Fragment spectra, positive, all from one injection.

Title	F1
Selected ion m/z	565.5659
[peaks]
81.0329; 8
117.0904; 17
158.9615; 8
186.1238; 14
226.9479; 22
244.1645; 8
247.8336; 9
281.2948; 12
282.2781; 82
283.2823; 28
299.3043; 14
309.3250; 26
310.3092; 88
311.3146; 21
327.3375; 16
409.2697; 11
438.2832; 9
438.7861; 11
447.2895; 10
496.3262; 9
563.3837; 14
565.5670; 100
Best ion formula, uncertain: C36H73N2O2+. (p = 0.83). Eluted at 8.9 min.
Possible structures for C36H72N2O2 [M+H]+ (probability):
N-[2-(hexadecanoylamino)ethyl]octadecanamide, CCCCCCCCCCCCCCCCCC(=O)NCCNC(=O)CCCCCCCCCCCCCCC, p=0.21
N-[4-(hexadecanoylamino)butyl]hexadecanamide, CCCCCCCCCCCCCCCC(=O)NCCCCNC(=O)CCCCCCCCCCCCCCC, p=0.09
none of these, p=0.70
Annotated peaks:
m/z 81.0329 C5H5O+
m/z 117.0904 C6H13O2+
m/z 281.2948 C18H37N2+
m/z 282.2781 C18H36NO+
m/z 299.3043 C18H39N2O+
m/z 309.3250 C20H41N2+
m/z 310.3092 C20H40NO+
m/z 327.3375 C20H43N2O+
m/z 565.5670 C36H73N2O2+ (precursor)

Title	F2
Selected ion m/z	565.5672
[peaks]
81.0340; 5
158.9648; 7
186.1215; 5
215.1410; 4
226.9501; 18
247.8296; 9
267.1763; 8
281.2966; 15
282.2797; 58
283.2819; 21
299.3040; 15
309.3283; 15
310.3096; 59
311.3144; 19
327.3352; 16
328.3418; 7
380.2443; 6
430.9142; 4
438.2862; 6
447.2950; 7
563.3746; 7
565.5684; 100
Best ion formula, uncertain: C36H73N2O2+. (p = 0.83). Eluted at 9.0 min.
Possible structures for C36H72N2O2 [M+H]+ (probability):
N-[2-(hexadecanoylamino)ethyl]octadecanamide, CCCCCCCCCCCCCCCCCC(=O)NCCNC(=O)CCCCCCCCCCCCCCC, p=0.20
N-[4-(hexadecanoylamino)butyl]hexadecanamide, CCCCCCCCCCCCCCCC(=O)NCCCCNC(=O)CCCCCCCCCCCCCCC, p=0.18
none of these, p=0.62
Annotated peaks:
m/z 81.0340 C5H5O+
m/z 282.2797 C18H36NO+
m/z 299.3040 C18H39N2O+
m/z 310.3096 C20H40NO+
m/z 327.3352 C20H43N2O+
m/z 565.5684 C36H73N2O2+ (precursor)

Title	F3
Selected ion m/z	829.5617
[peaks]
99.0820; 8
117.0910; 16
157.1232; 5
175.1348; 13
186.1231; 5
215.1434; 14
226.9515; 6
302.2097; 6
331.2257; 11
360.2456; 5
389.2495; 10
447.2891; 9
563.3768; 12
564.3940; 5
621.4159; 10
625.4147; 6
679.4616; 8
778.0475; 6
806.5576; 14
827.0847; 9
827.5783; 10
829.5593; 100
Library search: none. No confident formula. Small ions: 117.0910 C6H13O2+. Eluted at 9.0 min.

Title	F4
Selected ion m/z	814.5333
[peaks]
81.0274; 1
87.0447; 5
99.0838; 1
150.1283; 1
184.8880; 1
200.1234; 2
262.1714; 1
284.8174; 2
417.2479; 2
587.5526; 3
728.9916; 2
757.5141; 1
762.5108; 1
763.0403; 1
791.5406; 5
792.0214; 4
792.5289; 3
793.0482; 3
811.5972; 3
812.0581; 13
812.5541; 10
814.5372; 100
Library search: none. No confident formula. Small ions: 150.1283 C10H16N+, 87.0447 C4H7O2+. Eluted at 9.0 min.

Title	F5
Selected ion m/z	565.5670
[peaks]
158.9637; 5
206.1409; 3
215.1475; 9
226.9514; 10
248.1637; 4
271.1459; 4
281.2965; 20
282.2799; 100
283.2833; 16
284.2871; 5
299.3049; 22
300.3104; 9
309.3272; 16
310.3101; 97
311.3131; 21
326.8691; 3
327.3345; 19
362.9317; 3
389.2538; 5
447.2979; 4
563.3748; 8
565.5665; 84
[M+H]+ of C36H72N2O2; probably N-[2-(hexadecanoylamino)ethyl]octadecanamide, CCCCCCCCCCCCCCCCCC(=O)NCCNC(=O)CCCCCCCCCCCCCCC or a near isomer. Likely class: Fatty Acyls. A better scan would help confirm this. (p = 0.71). Eluted at 9.0 min.
Possible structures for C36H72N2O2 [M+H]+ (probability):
N-[2-(hexadecanoylamino)ethyl]octadecanamide, CCCCCCCCCCCCCCCCCC(=O)NCCNC(=O)CCCCCCCCCCCCCCC, p=0.71
none of these, p=0.29
Annotated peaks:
m/z 282.2799 C18H36NO+
m/z 299.3049 C18H39N2O+
m/z 309.3272 C20H41N2+
m/z 310.3101 C20H40NO+
m/z 565.5665 C36H73N2O2+ (precursor)

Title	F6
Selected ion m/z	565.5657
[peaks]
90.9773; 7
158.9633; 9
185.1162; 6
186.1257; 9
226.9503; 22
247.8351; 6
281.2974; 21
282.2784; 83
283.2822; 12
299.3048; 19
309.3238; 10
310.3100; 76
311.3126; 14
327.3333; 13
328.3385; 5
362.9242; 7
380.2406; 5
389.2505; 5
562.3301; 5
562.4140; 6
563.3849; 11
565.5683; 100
[M+H]+ of C36H72N2O2; probably N-[2-(hexadecanoylamino)ethyl]octadecanamide, CCCCCCCCCCCCCCCCCC(=O)NCCNC(=O)CCCCCCCCCCCCCCC or a near isomer. Likely class: Fatty Acyls. A better scan would help confirm this. (p = 0.71). Eluted at 9.0 min.
Possible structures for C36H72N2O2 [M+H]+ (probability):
N-[2-(hexadecanoylamino)ethyl]octadecanamide, CCCCCCCCCCCCCCCCCC(=O)NCCNC(=O)CCCCCCCCCCCCCCC, p=0.71
none of these, p=0.29
Annotated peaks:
m/z 282.2784 C18H36NO+
m/z 299.3048 C18H39N2O+
m/z 310.3100 C20H40NO+
m/z 565.5683 C36H73N2O2+ (precursor)

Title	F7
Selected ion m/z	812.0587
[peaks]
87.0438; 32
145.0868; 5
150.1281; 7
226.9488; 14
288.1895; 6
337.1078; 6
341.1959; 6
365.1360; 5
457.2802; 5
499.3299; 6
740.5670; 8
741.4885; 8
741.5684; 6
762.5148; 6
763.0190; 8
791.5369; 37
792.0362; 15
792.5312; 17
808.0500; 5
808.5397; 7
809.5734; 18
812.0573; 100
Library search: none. No confident formula. Small ions: 150.1281 C10H16N+, 87.0438 C4H7O2+. Eluted at 9.0 min.

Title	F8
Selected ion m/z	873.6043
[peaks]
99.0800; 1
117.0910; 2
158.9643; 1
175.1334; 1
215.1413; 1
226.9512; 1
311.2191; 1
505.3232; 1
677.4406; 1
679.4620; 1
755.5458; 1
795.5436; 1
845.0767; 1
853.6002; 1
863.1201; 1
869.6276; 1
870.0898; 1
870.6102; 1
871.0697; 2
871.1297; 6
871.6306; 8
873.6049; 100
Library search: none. No confident formula. Losses from the precursor: HF to 853.6002. Small ions: 117.0910 C6H13O2+. Eluted at 9.1 min.

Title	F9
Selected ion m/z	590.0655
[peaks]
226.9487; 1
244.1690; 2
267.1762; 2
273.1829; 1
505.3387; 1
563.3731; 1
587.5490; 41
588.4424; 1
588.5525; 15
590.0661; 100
Likely inorganic or metal-containing ion. A better scan would help confirm this. (p = 0.78). Eluted at 9.1 min.

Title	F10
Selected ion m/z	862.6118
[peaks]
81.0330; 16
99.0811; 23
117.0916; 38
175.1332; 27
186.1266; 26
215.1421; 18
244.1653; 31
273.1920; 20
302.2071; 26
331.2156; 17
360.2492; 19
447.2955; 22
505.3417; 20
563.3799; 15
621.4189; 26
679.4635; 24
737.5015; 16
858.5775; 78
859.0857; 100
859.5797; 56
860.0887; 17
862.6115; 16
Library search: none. No confident formula. Small ions: 117.0916 C6H13O2+, 99.0811 C6H11O+. Eluted at 9.1 min.

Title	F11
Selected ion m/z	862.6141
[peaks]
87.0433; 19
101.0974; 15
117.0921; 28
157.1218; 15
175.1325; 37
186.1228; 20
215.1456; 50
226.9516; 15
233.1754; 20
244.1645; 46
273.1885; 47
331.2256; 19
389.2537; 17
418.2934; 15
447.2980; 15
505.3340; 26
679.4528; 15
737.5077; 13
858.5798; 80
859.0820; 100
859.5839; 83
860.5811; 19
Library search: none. No confident formula. Small ions: 87.0433 C4H7O2+. Eluted at 9.1 min.

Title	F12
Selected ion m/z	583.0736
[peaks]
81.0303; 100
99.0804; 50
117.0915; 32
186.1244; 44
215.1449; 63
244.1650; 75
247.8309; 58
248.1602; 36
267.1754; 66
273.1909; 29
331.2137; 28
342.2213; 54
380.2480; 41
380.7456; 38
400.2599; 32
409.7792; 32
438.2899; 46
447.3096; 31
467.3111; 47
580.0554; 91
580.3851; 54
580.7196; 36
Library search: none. No confident formula. Small ions: 117.0915 C6H13O2+, 99.0804 C6H11O+. Eluted at 9.2 min.

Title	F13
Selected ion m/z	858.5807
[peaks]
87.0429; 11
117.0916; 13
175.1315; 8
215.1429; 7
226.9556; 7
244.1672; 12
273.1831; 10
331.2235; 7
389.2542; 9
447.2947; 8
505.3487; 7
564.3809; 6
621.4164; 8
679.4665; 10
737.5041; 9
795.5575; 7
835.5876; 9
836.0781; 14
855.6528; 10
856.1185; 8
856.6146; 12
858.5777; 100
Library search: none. No confident formula. Small ions: 117.0916 C6H13O2+. Eluted at 9.2 min.

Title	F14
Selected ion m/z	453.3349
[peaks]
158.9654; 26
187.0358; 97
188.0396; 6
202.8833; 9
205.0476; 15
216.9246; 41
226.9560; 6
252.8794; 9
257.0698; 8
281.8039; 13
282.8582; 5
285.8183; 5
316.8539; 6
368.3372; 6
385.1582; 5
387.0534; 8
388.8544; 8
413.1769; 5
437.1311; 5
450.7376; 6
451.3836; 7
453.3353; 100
Best ion formula, uncertain: C30H45O3+. A better scan would help confirm this. Much of the strong signal is not assigned to this ion. Eluted at 9.2 min.

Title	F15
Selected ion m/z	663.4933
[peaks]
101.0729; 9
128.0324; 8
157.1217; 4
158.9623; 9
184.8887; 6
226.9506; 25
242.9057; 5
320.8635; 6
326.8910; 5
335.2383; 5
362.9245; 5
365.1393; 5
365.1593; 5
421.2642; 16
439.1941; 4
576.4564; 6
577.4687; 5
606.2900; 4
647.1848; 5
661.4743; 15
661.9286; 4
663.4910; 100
Best ion formula, uncertain: C36H68N2NaO7+. A better scan would help confirm this. Eluted at 9.2 min.

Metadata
Species: Homo sapiens
MS platform: maXis
Material: feces
Dataset: Danone fermentation study
